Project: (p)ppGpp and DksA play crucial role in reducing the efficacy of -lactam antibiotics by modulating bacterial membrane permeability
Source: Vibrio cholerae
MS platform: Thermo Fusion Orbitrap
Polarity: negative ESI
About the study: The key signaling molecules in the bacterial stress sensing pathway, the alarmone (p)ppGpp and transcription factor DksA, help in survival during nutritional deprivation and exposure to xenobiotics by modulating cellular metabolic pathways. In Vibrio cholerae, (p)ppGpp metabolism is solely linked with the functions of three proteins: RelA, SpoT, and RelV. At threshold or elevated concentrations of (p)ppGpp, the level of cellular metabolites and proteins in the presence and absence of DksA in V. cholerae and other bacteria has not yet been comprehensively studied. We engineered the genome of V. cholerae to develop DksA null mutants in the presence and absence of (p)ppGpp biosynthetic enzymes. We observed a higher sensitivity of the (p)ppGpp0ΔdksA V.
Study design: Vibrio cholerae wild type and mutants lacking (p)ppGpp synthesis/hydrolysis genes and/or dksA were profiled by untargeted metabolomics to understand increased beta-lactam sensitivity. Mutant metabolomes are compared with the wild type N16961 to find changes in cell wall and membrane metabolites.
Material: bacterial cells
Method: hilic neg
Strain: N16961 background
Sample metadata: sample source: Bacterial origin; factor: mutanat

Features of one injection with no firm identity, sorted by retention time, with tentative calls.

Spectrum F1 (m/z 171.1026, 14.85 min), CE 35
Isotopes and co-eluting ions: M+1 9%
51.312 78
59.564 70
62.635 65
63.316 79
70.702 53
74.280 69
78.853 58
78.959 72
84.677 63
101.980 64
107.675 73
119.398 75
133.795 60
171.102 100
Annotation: The ion is C9H15O3-. This scan alone may not settle the call. Some main peaks are unassigned, so the spectrum may be mixed.

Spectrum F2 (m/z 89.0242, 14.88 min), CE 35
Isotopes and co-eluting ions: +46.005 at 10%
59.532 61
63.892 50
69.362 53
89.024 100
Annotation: Tentative composition C3H5O3-. May be an in-source fragment. Some main peaks are unassigned, so the spectrum may be mixed.

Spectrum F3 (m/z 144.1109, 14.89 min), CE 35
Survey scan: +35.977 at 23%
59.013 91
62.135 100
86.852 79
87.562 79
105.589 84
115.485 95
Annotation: Tentative composition C8H15O2-. What was isolated is the M+1 isotope of that ion.

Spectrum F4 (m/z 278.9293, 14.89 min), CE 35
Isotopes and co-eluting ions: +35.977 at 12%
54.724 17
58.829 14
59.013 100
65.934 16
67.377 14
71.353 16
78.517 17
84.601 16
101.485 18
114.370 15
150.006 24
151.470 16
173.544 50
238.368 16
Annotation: Reads as salt cluster ion (C4H6O8ClNaK-). This scan alone may not settle the call. Confidence 0.94.

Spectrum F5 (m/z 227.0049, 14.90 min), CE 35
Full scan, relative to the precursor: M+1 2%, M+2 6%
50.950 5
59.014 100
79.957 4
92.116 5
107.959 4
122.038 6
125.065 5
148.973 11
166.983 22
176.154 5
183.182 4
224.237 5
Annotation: Losses from the precursor: C2H4O2 to 166.983. Formula: undetermined. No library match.

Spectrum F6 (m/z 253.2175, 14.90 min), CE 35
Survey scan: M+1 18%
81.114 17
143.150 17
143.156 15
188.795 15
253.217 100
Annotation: Tentative composition C16H29O2-.

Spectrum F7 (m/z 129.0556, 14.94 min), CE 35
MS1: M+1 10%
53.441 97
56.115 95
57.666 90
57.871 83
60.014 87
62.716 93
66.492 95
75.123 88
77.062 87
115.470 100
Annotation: Tentative composition C6H9O3-. This scan alone may not settle the call. Some main peaks are unassigned, so the spectrum may be mixed.

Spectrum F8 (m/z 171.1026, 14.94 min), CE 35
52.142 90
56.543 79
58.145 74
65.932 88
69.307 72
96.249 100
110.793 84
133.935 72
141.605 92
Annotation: Tentative composition C9H15O3-. This scan alone may not settle the call. Some main peaks are unassigned, so the spectrum may be mixed.

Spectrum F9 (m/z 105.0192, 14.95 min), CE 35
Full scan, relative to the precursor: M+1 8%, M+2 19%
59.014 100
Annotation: The ion is C3H5O4-. This scan alone may not settle the call. Confidence 0.98.
Fragment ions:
m/z 59.014 C2H3O2- (loss of CH2O2)

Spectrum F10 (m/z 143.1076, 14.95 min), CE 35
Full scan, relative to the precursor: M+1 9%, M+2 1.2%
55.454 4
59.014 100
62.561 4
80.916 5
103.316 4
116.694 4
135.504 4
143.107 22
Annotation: C8H15O2-; most likely C8H16O2 as [M-H]-. No structure assigned. Confidence 0.85.
Chance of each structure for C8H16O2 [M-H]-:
0.27 octanoate, CCCCCCCC(=O)O
0.06 Hexyl acetate, CCCCCCOC(C)=O
0.67 something else
Fragment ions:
m/z 59.014 C2H3O2- (loss of C6H12)
m/z 143.107 C8H15O2- (precursor)

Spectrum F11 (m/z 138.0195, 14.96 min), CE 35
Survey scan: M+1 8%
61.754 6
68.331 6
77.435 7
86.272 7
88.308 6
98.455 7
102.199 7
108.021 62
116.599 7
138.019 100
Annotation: The ion is C6H4NO3-. This scan alone may not settle the call.

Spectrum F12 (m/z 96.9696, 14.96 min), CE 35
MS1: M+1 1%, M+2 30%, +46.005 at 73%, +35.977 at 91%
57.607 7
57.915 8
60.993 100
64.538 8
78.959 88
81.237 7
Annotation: CH2ClO3-; most likely CH3ClO3 as [M-H]-. No structure assigned. This scan alone may not settle the call. Confidence 0.79.
Chance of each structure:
0.24 chloromethanetriol, OC(O)(O)Cl as [M-H]-
0.07 Carbonic acid, O=C(O)O as [M+Cl]-
0.69 something else
Fragment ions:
m/z 60.993 CHO3- (loss of HCl)
m/z 78.959 CClO2- (loss of H2O)

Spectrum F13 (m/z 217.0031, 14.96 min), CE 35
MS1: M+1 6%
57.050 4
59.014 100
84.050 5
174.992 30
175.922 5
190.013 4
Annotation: Losses from the precursor: C2H2O to 174.992. Formula candidates: C4H11O6P2- (64% of fragment height); C5H5N4O4S- (64% of fragment height). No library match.

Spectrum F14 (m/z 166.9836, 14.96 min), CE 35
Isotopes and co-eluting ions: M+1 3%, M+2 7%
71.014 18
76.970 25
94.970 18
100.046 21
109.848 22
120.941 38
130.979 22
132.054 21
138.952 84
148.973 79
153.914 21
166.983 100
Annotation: Likely inorganic or metal-containing ion. Confidence 0.80.

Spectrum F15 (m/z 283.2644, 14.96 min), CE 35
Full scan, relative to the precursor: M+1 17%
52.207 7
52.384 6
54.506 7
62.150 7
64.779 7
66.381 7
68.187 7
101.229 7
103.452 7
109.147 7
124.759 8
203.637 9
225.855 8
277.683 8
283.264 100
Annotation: Tentative composition C18H35O2-. This scan alone may not settle the call.

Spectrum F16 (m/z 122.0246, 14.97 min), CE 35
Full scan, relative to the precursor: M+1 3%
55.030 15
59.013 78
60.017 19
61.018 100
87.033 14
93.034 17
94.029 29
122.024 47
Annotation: C6H4NO2-; most likely C6H5NO2 as [M-H]-. No structure assigned.

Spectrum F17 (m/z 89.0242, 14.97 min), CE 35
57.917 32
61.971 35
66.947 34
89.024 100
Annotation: The ion is C3H5O3-. May be an in-source fragment. Some main peaks are unassigned, so the spectrum may be mixed.

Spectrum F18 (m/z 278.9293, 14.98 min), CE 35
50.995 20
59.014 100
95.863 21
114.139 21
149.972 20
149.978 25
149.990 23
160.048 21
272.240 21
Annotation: Reads as salt cluster ion (C4H6O8ClNaK-). This scan alone may not settle the call. Confidence 0.94.

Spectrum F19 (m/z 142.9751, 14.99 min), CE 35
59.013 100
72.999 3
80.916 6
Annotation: Tentative composition C2H4ClO5-. Another ion of the same compound would help confirm this. Confidence 0.86. The spectrum may be mixed.

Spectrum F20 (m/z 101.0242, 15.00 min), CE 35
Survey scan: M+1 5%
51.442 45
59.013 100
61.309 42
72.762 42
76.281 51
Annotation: The ion is C4H5O3-. This scan alone may not settle the call. Some main peaks are unassigned, so the spectrum may be mixed.

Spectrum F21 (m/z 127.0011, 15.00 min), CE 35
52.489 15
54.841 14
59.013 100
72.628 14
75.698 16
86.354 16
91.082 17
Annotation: C3H4NaO4-; most likely C3H6O4 as [M+Na-2H]-. No structure assigned. Another ion of the same compound would help confirm this. Confidence 0.81.
Fragment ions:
m/z 59.013 C2H3O2- (loss of CHNaO2)

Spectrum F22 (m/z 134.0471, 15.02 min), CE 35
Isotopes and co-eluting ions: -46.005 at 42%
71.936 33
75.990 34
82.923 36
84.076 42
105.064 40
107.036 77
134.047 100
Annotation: The ion is C5H4N5-. Some main peaks are unassigned, so the spectrum may be mixed.
